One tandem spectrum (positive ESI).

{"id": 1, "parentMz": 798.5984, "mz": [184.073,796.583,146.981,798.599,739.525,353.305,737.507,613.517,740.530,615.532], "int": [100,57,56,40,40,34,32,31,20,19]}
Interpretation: Precursor loses C3H9N to 739.525. Eluted at 9.8 min.

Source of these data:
Acquired on: maXis
Sample metadata: method: C18 RP-UHPLC, positive ESI, maXis Impact; run type: blank
Project: Sytem wide MS class 2018 Food group 1 meat
